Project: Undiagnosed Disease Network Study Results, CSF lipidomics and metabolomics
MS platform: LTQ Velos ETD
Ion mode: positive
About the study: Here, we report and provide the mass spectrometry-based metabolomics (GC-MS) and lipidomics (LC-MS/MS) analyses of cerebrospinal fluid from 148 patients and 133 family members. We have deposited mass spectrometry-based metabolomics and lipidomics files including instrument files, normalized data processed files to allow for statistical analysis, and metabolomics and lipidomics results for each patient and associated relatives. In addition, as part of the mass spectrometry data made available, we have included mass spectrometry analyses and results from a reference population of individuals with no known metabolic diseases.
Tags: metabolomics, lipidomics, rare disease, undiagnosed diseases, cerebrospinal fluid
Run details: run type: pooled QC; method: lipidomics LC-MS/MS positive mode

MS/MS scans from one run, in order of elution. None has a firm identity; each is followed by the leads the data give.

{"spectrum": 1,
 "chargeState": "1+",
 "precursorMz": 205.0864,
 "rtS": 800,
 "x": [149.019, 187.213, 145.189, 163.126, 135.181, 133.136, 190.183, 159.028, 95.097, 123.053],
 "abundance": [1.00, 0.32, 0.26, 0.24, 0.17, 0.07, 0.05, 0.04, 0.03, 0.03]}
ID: Ion formula probably C12H13O3+. This scan alone may not settle the call. Much of the strong signal is not assigned to this ion.

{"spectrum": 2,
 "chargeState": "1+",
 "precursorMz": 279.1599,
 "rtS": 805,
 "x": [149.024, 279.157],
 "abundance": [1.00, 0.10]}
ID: Tentatively Dibutyl phthalate, CCCCOC(=O)c1ccccc1C(=O)OCCCC or a related isomer (C16H22O4, [M+H]+). Class: Benzene and substituted derivatives. (p = 0.52).
Possible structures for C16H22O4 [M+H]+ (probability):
  Dibutyl phthalate, CCCCOC(=O)c1ccccc1C(=O)OCCCC, p=0.52
  Diisobutyl phthalate, CC(C)COC(=O)c1ccccc1C(=O)OCC(C)C, p=0.07
  MEHP, CCCCC(CC)COC(=O)c1ccccc1C(=O)O, p=0.05
  something else, p=0.36
Peaks:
  149.024: C8H5O3+ (loss of C8H18O)
  279.157: C16H23O4+ (precursor)

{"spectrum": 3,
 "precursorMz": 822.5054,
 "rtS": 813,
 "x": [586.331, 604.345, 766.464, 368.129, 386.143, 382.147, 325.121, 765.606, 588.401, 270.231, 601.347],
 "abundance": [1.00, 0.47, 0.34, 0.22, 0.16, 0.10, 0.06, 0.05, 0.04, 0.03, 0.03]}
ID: Likely formula C48H69N3O7 ([M+Na]+, ion C48H69N3NaO7+). This scan alone may not settle the call. (p = 0.83).
Possible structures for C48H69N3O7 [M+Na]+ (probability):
  CC(C)(C)c1cc(Cn2c(=O)n(Cc3cc(C(C)(C)C)c(O)c(C(C)(C)C)c3)c(=O)n(Cc3cc(C(C)(C)C)c(O)c(C(C)(C)CO)c3)c2=O)cc(C(C)(C)C)c1O (in silico), p=0.05
  CC(C)(C)c1cc(Cn2c(=O)n(Cc3cc(C(C)(C)C)c(O)c(C(C)(C)C)c3)c(=O)n(C(O)c3cc(C(C)(C)C)c(O)c(C(C)(C)C)c3)c2=O)cc(C(C)(C)C)c1O (in silico), p=0.03
  CC(C)(C)c1cc(Cn2c(=O)n(Cc3cc(C(C)(C)C)c(O)c(C(C)(C)C)c3)c(=O)n(Cc3cc(C(C)(C)C)c(O)c(C(C)(C)C)c3O)c2=O)cc(C(C)(C)C)c1O (in silico), p=0.03
  something else, p=0.89
Peaks:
  325.121: C21H18NaO2+
  368.129: C24H18NO3+
  386.143: C27H18N2O+•

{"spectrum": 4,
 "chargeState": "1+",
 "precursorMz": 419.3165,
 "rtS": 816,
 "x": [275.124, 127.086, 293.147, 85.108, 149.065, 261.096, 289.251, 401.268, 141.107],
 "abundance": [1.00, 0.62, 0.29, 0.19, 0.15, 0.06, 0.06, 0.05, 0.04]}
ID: Ion formula probably C26H43O4+. This scan alone may not settle the call. Much of the strong signal is not assigned to this ion.

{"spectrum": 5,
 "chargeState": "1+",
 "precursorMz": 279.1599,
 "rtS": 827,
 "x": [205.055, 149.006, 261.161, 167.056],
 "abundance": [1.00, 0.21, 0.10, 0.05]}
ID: The ion is C16H23O4+. This scan alone may not settle the call. Much of the strong signal is not assigned to this ion.

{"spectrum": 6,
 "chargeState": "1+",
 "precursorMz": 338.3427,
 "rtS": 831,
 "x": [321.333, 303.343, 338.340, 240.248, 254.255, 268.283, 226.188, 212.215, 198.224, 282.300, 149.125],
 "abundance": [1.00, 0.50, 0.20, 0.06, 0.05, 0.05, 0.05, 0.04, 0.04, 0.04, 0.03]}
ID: The ion is C22H44NO+. This scan alone may not settle the call. Much of the strong signal is not assigned to this ion.

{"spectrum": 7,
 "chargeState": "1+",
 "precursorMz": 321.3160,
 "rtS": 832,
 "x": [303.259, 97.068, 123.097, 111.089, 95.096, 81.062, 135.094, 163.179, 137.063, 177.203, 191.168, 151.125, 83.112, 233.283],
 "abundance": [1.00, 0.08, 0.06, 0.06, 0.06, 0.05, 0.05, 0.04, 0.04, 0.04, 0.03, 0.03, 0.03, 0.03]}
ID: The ion is C22H41O+. This scan alone may not settle the call. Much of the strong signal is not assigned to this ion.

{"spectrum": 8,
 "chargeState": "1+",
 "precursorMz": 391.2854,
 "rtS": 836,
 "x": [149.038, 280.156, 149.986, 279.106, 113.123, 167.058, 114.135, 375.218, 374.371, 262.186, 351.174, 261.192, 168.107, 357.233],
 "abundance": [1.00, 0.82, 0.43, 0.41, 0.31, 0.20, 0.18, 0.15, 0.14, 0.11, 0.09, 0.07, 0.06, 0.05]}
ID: Ion formula probably C24H39O4+. This scan alone may not settle the call. Much of the strong signal is not assigned to this ion.

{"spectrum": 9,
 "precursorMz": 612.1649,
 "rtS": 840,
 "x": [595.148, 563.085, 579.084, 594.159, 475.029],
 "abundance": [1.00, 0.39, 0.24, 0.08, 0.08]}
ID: Likely siloxane background ion. This scan alone may not settle the call. (p = 0.93)

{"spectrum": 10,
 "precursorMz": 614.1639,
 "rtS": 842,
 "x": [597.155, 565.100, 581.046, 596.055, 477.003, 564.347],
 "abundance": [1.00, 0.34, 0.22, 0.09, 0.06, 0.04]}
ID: Likely siloxane background ion. This scan alone may not settle the call. (p = 0.93)

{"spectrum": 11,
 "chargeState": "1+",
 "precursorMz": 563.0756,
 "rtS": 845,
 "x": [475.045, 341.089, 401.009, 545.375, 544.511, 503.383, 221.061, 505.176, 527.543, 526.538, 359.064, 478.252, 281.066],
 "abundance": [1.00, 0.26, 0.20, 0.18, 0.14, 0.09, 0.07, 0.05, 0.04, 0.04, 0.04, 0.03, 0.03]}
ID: Likely siloxane background ion. This scan alone may not settle the call. (p = 0.93)

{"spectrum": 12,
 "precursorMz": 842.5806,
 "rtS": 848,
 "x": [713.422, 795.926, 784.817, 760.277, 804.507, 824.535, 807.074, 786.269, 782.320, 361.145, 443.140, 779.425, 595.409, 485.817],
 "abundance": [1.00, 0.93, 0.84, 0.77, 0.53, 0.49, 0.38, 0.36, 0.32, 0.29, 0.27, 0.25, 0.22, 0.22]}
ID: Ion formula probably C50H76N5O6+. This ion alone may not settle the call.

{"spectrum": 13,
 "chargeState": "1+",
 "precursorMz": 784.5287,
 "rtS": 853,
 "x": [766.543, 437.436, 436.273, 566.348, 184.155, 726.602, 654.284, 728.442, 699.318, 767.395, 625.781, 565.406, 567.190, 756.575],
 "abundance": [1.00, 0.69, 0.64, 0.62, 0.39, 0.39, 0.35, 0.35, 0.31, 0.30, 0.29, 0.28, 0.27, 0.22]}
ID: Ion formula probably C48H70N3O6+. This ion alone may not settle the call.

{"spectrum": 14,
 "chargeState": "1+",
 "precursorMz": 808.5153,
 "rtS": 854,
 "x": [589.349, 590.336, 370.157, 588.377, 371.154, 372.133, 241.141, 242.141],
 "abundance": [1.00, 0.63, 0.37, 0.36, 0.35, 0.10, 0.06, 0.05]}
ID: Ion formula probably C48H69N3NaO6+. The selected precursor is its M+2 isotope peak. (p = 0.58)

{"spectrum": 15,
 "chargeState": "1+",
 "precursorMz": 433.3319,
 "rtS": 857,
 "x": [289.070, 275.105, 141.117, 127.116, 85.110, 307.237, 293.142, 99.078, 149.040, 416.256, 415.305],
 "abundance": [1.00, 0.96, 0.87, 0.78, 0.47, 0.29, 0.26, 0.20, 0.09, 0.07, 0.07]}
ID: Ion formula probably C27H45O4+. This scan alone may not settle the call. Much of the strong signal is not assigned to this ion.

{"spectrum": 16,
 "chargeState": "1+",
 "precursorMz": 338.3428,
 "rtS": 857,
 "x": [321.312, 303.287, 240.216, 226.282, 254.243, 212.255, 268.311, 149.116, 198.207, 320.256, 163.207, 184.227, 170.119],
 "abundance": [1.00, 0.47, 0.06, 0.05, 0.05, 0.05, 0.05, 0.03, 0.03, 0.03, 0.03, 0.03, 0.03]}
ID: Ion formula probably C22H44NO+. This scan alone may not settle the call.

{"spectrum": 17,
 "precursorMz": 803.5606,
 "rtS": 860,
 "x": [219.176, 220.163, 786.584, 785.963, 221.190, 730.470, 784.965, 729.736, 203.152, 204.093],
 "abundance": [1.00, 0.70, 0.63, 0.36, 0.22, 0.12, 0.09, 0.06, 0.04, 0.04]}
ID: Ion formula probably C48H73N4O6+. The selected precursor is its M+2 isotope peak.

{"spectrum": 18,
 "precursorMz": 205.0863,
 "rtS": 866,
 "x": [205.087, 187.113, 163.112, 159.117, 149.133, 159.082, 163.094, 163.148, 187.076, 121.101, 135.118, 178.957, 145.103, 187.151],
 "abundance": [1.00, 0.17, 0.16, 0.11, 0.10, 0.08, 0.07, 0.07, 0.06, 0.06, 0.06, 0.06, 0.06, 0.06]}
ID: Ion formula probably C12H13O3+. This scan alone may not settle the call.

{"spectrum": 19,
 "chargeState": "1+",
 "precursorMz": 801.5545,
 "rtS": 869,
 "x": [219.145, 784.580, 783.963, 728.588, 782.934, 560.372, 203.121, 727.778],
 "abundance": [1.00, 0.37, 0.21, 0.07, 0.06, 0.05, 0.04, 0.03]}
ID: Likely formula C48H69N3O6 ([M+NH4]+, ion C48H73N4O6+). This ion alone may not settle the call. (p = 0.71).
Peaks:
  219.145: C8H19N4O3+
  560.372: C31H50N3O6+

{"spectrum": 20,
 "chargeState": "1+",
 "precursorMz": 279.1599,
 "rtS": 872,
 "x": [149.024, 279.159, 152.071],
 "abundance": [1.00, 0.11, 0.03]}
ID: Tentatively Dibutyl phthalate, CCCCOC(=O)c1ccccc1C(=O)OCCCC or a related isomer (C16H22O4, [M+H]+). (p = 0.51).
Possible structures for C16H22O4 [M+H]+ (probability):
  Dibutyl phthalate, CCCCOC(=O)c1ccccc1C(=O)OCCCC, p=0.51
  Diisobutyl phthalate, CC(C)COC(=O)c1ccccc1C(=O)OCC(C)C, p=0.07
  MEHP, CCCCC(CC)COC(=O)c1ccccc1C(=O)O, p=0.05
  something else, p=0.37
Peaks:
  149.024: C8H5O3+ (loss of C8H18O)
  279.159: C16H23O4+ (precursor)

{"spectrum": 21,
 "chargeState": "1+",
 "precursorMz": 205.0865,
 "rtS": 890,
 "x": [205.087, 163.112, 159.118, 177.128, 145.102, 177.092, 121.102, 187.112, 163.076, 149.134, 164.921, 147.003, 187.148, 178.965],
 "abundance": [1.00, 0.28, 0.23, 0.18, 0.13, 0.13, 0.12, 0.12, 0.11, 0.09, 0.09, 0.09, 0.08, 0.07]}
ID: Ion formula probably C12H13O3+. This scan alone may not settle the call.

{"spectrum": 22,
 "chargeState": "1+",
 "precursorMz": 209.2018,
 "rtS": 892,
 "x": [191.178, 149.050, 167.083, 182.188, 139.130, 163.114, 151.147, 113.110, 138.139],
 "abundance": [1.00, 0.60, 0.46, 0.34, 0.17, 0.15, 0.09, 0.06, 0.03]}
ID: Likely siloxane background ion. This scan alone may not settle the call. (p = 0.93)

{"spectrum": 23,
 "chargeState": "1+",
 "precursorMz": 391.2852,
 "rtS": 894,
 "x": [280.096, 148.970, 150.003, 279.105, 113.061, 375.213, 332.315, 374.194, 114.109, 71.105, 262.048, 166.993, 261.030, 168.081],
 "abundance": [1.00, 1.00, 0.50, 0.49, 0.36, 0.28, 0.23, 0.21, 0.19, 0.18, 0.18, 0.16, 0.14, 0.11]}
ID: Ion formula probably C24H39O4+. Much of the strong signal is not assigned to this ion.

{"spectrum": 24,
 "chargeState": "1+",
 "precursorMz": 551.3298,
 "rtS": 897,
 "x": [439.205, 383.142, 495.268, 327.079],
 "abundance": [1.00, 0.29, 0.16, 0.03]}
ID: [M+H]+ of C34H47O4P; best candidate, uncertain: bis(2,4-ditert-butylphenyl) phenyl phosphate, CC(C)(C)c1ccc(OP(=O)(Oc2ccccc2)Oc2ccc(C(C)(C)C)cc2C(C)(C)C)c(C(C)(C)C)c1. (p = 0.55).
Possible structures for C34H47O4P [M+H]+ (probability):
  bis(2,4-ditert-butylphenyl) phenyl phosphate, CC(C)(C)c1ccc(OP(=O)(Oc2ccccc2)Oc2ccc(C(C)(C)C)cc2C(C)(C)C)c(C(C)(C)C)c1, p=0.55
  something else, p=0.45
Peaks:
  383.142: C22H24O4P+ (loss of C12H24)
  439.205: C26H32O4P+ (loss of C8H16)
  495.268: C30H40O4P+ (loss of C4H8)

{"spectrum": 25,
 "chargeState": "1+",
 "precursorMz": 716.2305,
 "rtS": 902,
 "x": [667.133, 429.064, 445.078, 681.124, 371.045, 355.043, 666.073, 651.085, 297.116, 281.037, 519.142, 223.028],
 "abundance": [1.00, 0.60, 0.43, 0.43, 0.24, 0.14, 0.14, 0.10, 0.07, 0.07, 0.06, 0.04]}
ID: Likely siloxane background ion. This scan alone may not settle the call. (p = 0.93)

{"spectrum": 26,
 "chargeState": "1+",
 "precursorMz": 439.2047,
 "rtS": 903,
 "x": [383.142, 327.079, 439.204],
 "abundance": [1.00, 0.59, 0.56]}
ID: Likely formula C26H31O4P ([M+H]+, ion C26H32O4P+). (p = 0.78).
Possible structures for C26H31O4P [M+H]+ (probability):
  bis(4-tert-butylphenyl) phenyl phosphate, CC(C)(C)c1ccc(OP(=O)(Oc2ccccc2)Oc2ccc(C(C)(C)C)cc2)cc1, p=0.30
  bis(2-tert-butylphenyl) phenyl phosphate, CC(C)(C)c1ccccc1OP(=O)(Oc1ccccc1)Oc1ccccc1C(C)(C)C, p=0.12
  (2,4-ditert-butylphenyl) diphenyl phosphate, CC(C)(C)c1ccc(OP(=O)(Oc2ccccc2)Oc2ccccc2)c(C(C)(C)C)c1, p=0.03
  something else, p=0.55
Peaks:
  327.079: C18H16O4P+ (loss of C8H16)
  383.142: C22H24O4P+ (loss of C4H8)
  439.204: C26H32O4P+ (precursor)

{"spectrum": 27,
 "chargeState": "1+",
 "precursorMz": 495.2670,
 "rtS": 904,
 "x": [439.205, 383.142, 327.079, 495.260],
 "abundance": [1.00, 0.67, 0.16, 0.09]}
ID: [M+H]+ of C30H39O4P; best candidate, uncertain: tris(4-tert-butylphenyl) phosphate, CC(C)(C)c1ccc(OP(=O)(Oc2ccc(C(C)(C)C)cc2)Oc2ccc(C(C)(C)C)cc2)cc1. Class: Organic phosphoric acids and derivatives. (p = 0.53).
Possible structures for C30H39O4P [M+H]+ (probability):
  tris(4-tert-butylphenyl) phosphate, CC(C)(C)c1ccc(OP(=O)(Oc2ccc(C(C)(C)C)cc2)Oc2ccc(C(C)(C)C)cc2)cc1, p=0.53
  Tris(tert-butylphenyl) phosphate, CC(C)(C)c1ccccc1OP(=O)(Oc1ccccc1C(C)(C)C)Oc1ccccc1C(C)(C)C, p=0.09
  tris[4-(2-methylpropyl)phenyl] phosphate, CC(C)Cc1ccc(OP(=O)(Oc2ccc(CC(C)C)cc2)Oc2ccc(CC(C)C)cc2)cc1, p=0.06
  something else, p=0.32
Peaks:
  327.079: C18H16O4P+ (loss of C12H24)
  383.142: C22H24O4P+ (loss of C8H16)
  439.205: C26H32O4P+ (loss of C4H8)

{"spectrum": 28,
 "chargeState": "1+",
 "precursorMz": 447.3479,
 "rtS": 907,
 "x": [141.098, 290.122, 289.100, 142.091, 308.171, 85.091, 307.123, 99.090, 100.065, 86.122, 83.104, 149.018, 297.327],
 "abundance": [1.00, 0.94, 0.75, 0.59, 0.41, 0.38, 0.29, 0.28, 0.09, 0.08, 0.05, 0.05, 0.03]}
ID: Ion formula probably C28H47O4+. This scan alone may not settle the call. Much of the strong signal is not assigned to this ion.

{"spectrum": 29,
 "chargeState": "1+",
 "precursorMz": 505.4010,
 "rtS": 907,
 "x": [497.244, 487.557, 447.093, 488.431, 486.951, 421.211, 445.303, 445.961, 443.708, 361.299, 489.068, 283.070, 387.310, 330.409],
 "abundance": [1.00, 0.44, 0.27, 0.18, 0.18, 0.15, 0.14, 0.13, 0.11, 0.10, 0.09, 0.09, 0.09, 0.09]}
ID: Ion formula probably C30H53N2O4+. This scan alone may not settle the call. Much of the strong signal is not assigned to this ion.
